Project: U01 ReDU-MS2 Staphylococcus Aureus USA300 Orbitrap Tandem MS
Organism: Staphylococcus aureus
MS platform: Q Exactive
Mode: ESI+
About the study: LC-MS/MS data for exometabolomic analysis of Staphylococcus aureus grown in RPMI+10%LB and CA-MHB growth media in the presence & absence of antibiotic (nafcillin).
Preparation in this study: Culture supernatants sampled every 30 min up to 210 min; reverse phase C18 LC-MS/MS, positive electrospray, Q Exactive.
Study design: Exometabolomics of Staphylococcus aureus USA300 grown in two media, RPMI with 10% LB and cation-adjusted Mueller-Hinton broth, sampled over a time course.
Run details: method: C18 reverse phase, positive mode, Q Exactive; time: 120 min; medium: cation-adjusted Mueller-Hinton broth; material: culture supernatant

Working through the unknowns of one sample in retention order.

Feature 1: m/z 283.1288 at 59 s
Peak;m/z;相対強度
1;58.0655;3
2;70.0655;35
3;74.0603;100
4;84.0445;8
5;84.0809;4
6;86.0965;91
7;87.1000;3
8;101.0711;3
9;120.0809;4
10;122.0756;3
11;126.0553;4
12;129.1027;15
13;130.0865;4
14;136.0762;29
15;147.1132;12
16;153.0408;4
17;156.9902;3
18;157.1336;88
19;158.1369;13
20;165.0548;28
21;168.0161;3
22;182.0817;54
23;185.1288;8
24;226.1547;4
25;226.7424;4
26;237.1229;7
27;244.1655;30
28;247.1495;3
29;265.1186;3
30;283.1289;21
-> [M+H]+ of C13H18N2O5; probably Thr-Tyr, CC(O)C(N)C(=O)NC(Cc1ccc(O)cc1)C(=O)O or a near isomer. Likely class: Carboxylic acids and derivatives.
Assigned peaks: m/z 70.0655 C4H8N+; m/z 74.0603 C3H8NO+; m/z 84.0445 C4H6NO+; m/z 86.0965 C5H12N+; m/z 120.0809 C8H10N+; m/z 129.1027 C6H13N2O+; m/z 136.0762 C8H10NO+; m/z 147.1132 C6H15N2O2+; m/z 165.0548 C9H9O3+; m/z 182.0817 C9H12NO3+; m/z 185.1288 C9H17N2O2+ loss of C4H2O3; m/z 237.1229 C12H17N2O3+ loss of CH2O2; m/z 283.1289 C13H19N2O5+ (precursor)
Structure candidates for C13H18N2O5 [M+H]+, most likely first: Thr-Tyr, CC(O)C(N)C(=O)NC(Cc1ccc(O)cc1)C(=O)O: 0.72; none of these: 0.28

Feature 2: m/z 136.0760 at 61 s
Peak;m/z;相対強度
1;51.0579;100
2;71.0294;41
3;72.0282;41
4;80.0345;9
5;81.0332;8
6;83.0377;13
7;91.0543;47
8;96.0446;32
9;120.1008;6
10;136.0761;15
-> Ion formula C8H10NO+; adduct and structure open. May be an in-source fragment.

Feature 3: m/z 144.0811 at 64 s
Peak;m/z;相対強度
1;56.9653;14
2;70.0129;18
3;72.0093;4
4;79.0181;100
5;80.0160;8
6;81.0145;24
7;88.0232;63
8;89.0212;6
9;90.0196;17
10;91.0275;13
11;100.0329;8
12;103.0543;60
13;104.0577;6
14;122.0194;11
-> Low-mass fragments fit 103.0543 C8H7+.

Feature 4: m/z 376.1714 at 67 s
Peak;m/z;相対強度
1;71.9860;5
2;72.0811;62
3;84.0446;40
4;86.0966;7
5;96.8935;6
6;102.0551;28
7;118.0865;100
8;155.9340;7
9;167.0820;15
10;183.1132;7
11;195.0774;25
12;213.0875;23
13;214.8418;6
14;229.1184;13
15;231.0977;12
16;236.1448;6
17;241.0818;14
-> Tentatively Glu-Glu-Val, CC(C)C(NC(=O)C(CCC(=O)O)NC(=O)C(N)CCC(=O)O)C(=O)O or a related isomer (C15H25N3O8, [M+H]+). Likely class: Polypeptides.
Assigned peaks: m/z 72.0811 C4H10N+; m/z 84.0446 C4H6NO+; m/z 86.0966 C5H12N+; m/z 102.0551 C4H8NO2+; m/z 118.0865 C5H12NO2+; m/z 167.0820 C8H11N2O2+; m/z 183.1132 C9H15N2O2+; m/z 195.0774 C9H11N2O3+; m/z 213.0875 C9H13N2O4+; m/z 229.1184 C10H17N2O4+; m/z 231.0977 C9H15N2O5+; m/z 241.0818 C10H13N2O5+
Structure candidates for C15H25N3O8 [M+H]+, most likely first: Glu-Glu-Val, CC(C)C(NC(=O)C(CCC(=O)O)NC(=O)C(N)CCC(=O)O)C(=O)O: 0.57; none of these: 0.43

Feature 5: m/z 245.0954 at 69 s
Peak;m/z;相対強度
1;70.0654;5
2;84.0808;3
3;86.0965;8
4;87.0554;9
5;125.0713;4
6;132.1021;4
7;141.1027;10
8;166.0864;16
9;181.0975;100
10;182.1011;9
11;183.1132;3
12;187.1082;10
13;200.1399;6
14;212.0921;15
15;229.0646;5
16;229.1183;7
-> Best ion formula, uncertain: C10H17N2O3S+.
Assigned peaks: m/z 70.0654 C4H8N+; m/z 86.0965 C5H12N+; m/z 87.0554 C3H7N2O+; m/z 125.0713 C6H9N2O+; m/z 141.1027 C7H13N2O+; m/z 166.0864 C9H12NO2+ loss of CH5NOS; m/z 181.0975 C9H13N2O2+ loss of CH4OS; m/z 187.1082 C8H15N2O3+ loss of C2H2S; m/z 229.0646 C9H13N2O3S+ loss of CH4
Structure candidates for C10H16N2O3S [M+H]+, most likely first: Cyclo(L-Pro-OMet), C[S+]([O-])CCC1NC(=O)C2CCCN2C1=O: 0.49; none of these: 0.51

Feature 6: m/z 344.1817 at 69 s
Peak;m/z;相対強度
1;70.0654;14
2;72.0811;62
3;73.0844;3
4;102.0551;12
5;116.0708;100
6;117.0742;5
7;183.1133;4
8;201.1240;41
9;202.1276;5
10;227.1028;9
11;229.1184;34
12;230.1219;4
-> Tentatively Glu-Val-Pro, CC(C)C(NC(=O)C(N)CCC(=O)O)C(=O)N1CCCC1C(=O)O or a related isomer (C15H25N3O6, [M+H]+). Likely class: Carboxylic acids and derivatives.
Assigned peaks: m/z 70.0654 C4H8N+; m/z 72.0811 C4H10N+; m/z 102.0551 C4H8NO2+; m/z 116.0708 C5H10NO2+; m/z 183.1133 C9H15N2O2+; m/z 201.1240 C9H17N2O3+; m/z 227.1028 C10H15N2O4+; m/z 229.1184 C10H17N2O4+
Structure candidates for C15H25N3O6 [M+H]+, most likely first: Glu-Val-Pro, CC(C)C(NC(=O)C(N)CCC(=O)O)C(=O)N1CCCC1C(=O)O: 0.55; none of these: 0.45

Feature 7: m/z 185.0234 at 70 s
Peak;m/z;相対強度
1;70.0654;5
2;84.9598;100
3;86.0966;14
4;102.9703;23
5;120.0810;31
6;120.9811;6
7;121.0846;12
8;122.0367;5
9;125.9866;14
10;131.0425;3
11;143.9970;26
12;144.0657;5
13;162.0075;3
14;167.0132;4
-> Likely calcium adduct ion: CaC5H9N2O3+.

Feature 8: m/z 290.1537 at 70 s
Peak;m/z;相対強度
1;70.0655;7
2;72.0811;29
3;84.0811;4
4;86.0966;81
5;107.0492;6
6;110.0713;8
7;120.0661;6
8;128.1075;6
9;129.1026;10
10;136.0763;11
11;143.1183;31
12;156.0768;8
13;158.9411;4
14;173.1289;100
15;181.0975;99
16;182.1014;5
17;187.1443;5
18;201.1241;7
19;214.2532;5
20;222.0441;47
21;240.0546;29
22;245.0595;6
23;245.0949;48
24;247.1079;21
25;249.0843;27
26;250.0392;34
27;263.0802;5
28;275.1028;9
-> Best ion formula, uncertain: C12H24N3O3S+. This ion alone may not settle the call.
Assigned peaks: m/z 70.0655 C4H8N+; m/z 72.0811 C4H10N+; m/z 84.0811 C5H10N+; m/z 86.0966 C5H12N+; m/z 107.0492 C7H7O+; m/z 110.0713 C5H8N3+; m/z 120.0661 C4H10NO3+; m/z 128.1075 C7H14NO+; m/z 129.1026 C6H13N2O+; m/z 136.0763 C8H10NO+; m/z 143.1183 C7H15N2O+; m/z 156.0768 C6H10N3O2+; m/z 173.1289 C8H17N2O2+; m/z 181.0975 C9H13N2O2+; m/z 187.1443 C9H19N2O2+; m/z 201.1241 C9H17N2O3+ loss of C3H7NS; m/z 245.0949 C10H17N2O3S+ loss of C2H7N
